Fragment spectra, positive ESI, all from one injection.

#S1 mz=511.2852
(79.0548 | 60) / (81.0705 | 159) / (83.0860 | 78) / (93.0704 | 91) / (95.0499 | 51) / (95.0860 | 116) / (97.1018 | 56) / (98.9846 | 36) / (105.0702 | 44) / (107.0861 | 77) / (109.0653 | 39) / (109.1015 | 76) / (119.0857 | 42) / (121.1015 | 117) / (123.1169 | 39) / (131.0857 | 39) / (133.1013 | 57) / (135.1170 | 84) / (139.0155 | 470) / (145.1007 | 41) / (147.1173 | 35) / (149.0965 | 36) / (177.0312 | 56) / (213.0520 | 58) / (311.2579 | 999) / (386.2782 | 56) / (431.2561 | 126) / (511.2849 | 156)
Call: Fragments with one fitting formula: 135.1170 C10H15+, 121.1015 C9H13+, 109.1015 C8H13+, 107.0861 C8H11+, 97.1018 C7H13+, 95.0860 C7H11+, 95.0499 C6H7O+, 93.0704 C7H9+, 83.0860 C6H11+, 81.0705 C6H9+, 79.0548 C6H7+. Observed at 9.9 min.

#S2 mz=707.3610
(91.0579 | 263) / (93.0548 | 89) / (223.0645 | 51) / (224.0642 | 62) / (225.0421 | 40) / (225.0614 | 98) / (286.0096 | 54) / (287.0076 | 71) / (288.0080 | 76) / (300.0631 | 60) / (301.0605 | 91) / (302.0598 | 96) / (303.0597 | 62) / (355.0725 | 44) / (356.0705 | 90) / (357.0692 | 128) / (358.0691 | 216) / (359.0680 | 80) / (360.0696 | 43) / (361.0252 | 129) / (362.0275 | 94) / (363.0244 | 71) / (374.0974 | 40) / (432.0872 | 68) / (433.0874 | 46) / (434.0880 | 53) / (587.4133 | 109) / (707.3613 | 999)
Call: Fragments with one fitting formula: 93.0548 C3H9O3+. Observed at 11.8 min.

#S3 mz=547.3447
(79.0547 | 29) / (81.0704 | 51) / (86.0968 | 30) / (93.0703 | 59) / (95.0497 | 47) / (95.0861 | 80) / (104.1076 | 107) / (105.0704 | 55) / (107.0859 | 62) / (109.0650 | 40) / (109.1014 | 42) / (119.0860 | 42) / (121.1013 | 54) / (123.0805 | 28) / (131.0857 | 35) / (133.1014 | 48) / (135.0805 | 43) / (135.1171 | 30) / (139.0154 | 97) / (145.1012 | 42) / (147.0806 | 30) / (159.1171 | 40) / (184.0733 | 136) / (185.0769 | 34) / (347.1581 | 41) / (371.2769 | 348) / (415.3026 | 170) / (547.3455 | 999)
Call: Losses from the precursor: C5H8O4 to 415.3026. Fragments with one fitting formula: 159.1171 C12H15+, 135.1171 C10H15+, 135.0805 C9H11O+, 131.0857 C10H11+, 123.0805 C8H11O+, 121.1013 C9H13+, 119.0860 C9H11+, 109.1014 C8H13+, 109.0650 C7H9O+, 107.0859 C8H11+, 105.0704 C8H9+, 104.1076 C5H14NO+, 95.0861 C7H11+, 95.0497 C6H7O+, 93.0703 C7H9+, 86.0968 C5H12N+, 81.0704 C6H9+, 79.0547 C6H7+. Often a marker: 104.1076 (choline); isomers are possible. Observed at 10.2 min.

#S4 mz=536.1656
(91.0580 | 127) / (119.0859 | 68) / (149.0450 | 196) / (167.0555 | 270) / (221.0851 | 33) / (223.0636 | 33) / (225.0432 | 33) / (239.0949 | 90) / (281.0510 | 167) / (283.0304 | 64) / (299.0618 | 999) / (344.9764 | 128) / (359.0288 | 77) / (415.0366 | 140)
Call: Fragments with one fitting formula: 149.0450 C5H9O5+, 119.0859 C9H11+. Observed at 11.8 min.

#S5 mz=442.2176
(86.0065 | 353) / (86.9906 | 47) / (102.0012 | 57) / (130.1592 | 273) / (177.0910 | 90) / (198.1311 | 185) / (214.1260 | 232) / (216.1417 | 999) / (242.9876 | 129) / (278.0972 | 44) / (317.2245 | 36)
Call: Fragments with one fitting formula: 130.1592 C8H20N+. Tentative formulas, best first: C22H37NO4PS+ (score 0.12, explains 98%). Observed at 10.2 min.

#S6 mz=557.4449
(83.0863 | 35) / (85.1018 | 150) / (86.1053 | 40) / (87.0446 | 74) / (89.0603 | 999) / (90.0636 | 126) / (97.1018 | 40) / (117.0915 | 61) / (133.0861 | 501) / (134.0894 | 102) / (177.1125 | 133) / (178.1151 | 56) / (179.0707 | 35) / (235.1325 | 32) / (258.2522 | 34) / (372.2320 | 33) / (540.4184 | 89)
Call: [M+NH4]+ of C28H58O9; a weak lead is Octaethylene glycol monododecyl ether, CCCCCCCCCCCCOCCOCCOCCOCCOCCOCCOCCOCCO or something close to it. What was isolated is the M+1 isotope of that ion. Observed at 11.6 min.

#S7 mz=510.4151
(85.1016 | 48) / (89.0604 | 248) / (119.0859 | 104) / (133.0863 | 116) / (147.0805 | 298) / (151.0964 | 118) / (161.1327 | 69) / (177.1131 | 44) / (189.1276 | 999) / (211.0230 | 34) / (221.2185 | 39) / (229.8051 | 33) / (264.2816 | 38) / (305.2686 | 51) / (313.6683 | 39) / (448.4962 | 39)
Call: Fragments with one fitting formula: 161.1327 C12H17+, 119.0859 C9H11+, 89.0604 C4H9O2+. Often a marker: 89.0604 (polyethylene glycol unit); isomers are possible. Observed at 12.4 min.

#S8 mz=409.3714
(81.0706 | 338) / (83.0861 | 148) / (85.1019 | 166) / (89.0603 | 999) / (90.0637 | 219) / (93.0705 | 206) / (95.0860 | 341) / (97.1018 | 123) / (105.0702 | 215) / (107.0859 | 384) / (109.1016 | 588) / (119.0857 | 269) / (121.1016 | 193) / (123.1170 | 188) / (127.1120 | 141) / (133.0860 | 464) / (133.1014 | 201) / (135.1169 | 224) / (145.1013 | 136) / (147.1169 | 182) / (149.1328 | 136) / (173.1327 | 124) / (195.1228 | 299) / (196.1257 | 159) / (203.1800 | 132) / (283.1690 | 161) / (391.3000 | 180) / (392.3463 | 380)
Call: [M+NH4]+ of C22H46O5; a weak lead is 2-[2-[2-(2-tetradecoxyethoxy)ethoxy]ethoxy]ethanol, CCCCCCCCCCCCCCOCCOCCOCCOCCO or something close to it. What was isolated is the M+1 isotope of that ion. Observed at 11.3 min.

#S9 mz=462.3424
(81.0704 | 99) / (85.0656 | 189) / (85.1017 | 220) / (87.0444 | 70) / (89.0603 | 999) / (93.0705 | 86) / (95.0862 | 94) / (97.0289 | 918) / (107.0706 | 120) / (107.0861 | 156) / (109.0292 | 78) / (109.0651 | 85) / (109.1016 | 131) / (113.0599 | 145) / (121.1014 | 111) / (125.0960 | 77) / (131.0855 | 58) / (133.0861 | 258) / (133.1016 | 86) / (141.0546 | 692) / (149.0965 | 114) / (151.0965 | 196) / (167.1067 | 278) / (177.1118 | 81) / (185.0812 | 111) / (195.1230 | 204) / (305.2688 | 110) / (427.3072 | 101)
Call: Ion C24H48NO7+, likely [M+NH4]+ of C24H44O7; structure open. Observed at 11.0 min.
Assigned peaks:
- 81.0704 C6H9+
- 85.0656 C5H9O+
- 85.1017 C6H13+
- 87.0444 C4H7O2+
- 93.0705 C7H9+
- 95.0862 C7H11+
- 97.0289 C5H5O2+
- 107.0706 C4H11O3+
- 107.0861 C8H11+
- 109.0292 C6H5O2+
- 109.0651 C7H9O+
- 109.1016 C8H13+
- 113.0599 C6H9O2+
- 121.1014 C9H13+
- 125.0960 C8H13O+
- 131.0855 C10H11+
- 141.0546 C7H9O3+
- 149.0965 C10H13O+
- 151.0965 C6H15O4+
- 167.1067 C10H15O2+
- 185.0812 C9H13O4+
- 195.1230 C8H19O5+
- 305.2688 C17H37O4+
- 427.3072 C24H43O6+

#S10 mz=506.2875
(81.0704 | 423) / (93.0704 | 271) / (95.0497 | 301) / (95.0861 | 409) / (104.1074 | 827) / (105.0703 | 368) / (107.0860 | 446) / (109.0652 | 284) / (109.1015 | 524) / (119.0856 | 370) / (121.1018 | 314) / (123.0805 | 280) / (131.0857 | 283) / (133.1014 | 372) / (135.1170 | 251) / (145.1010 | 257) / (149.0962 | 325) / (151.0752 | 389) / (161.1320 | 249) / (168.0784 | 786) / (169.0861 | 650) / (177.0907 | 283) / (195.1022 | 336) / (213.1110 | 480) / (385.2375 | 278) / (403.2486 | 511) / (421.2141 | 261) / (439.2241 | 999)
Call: Fragments with one fitting formula: 149.0962 C10H13O+, 135.1170 C10H15+, 131.0857 C10H11+, 123.0805 C8H11O+, 121.1018 C9H13+, 119.0856 C9H11+, 109.1015 C8H13+, 109.0652 C7H9O+, 107.0860 C8H11+, 105.0703 C8H9+, 104.1074 C5H14NO+, 95.0861 C7H11+, 95.0497 C6H7O+, 93.0704 C7H9+, 81.0704 C6H9+. Often a marker: 104.1074 (choline); isomers are possible. Observed at 10.4 min.

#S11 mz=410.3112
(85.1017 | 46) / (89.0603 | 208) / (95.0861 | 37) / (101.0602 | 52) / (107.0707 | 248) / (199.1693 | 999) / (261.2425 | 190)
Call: Tentative composition C20H44NO7+. Observed at 10.1 min.
Assigned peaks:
- 85.1017 C6H13+
- 89.0603 C4H9O2+
- 101.0602 C5H9O2+
- 107.0707 C4H11O3+
- 199.1693 C12H23O2+
- 261.2425 C15H33O3+

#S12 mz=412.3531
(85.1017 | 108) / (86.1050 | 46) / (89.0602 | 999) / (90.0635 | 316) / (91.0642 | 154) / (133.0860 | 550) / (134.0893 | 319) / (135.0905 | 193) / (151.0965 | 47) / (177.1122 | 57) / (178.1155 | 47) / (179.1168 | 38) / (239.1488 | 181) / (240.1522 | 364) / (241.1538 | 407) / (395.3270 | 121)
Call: Losses from the precursor: NH3 to 395.3270. Fragments with one fitting formula: 89.0602 C4H9O2+, 85.1017 C6H13+. Often a marker: 89.0602 (polyethylene glycol unit); isomers are possible. Observed at 10.6 min.

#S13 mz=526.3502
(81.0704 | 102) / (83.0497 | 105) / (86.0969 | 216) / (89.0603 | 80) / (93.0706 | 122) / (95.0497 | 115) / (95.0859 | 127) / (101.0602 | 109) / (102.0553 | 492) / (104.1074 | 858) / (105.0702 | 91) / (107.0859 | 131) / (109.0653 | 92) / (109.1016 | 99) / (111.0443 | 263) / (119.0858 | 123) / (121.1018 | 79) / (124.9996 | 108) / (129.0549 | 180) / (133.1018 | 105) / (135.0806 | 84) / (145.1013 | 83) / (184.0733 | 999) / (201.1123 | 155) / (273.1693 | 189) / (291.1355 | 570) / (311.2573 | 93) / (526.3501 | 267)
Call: Tentatively the lipid LPC 17:0;O (C25H52NO8P, [M+H]+). Observed at 10.1 min.
Assigned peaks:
- 81.0704 C6H9+
- 83.0497 C5H7O+
- 86.0969 C5H12N+
- 89.0603 C4H9O2+
- 93.0706 C7H9+
- 95.0497 C6H7O+
- 95.0859 C7H11+
- 101.0602 C5H9O2+
- 102.0553 C4H8NO2+
- 104.1074 C5H14NO+
- 105.0702 C8H9+
- 107.0859 C8H11+
- 109.0653 C7H9O+
- 109.1016 C8H13+
- 111.0443 C6H7O2+
- 119.0858 C9H11+
- 121.1018 C9H13+
- 124.9996 C2H6O4P+
- 129.0549 C6H9O3+
- 135.0806 C9H11O+
- 184.0733 C5H15NO4P+
- 201.1123 C10H17O4+
- 273.1693 C14H25O5+
- 526.3501 C25H53NO8P+ (precursor)

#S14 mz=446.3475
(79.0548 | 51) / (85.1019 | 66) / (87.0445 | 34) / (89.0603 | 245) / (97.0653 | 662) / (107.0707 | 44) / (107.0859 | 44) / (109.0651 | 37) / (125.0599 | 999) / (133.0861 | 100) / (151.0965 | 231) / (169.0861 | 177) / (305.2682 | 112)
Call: Ion C24H48NO6+, likely [M+NH4]+ of C24H44O6; structure open. Observed at 11.3 min.
Assigned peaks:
- 79.0548 C6H7+
- 85.1019 C6H13+
- 97.0653 C6H9O+
- 107.0707 C4H11O3+
- 107.0859 C8H11+
- 125.0599 C7H9O2+
- 151.0965 C6H15O4+
- 169.0861 C9H13O3+

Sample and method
Source given for the study: environmental samples
Mass spectrometer: Q Exactive
Preparation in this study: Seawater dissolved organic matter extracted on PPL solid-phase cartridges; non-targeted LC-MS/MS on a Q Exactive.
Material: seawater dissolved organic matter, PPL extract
Extract: PPL solid-phase extraction
Setting: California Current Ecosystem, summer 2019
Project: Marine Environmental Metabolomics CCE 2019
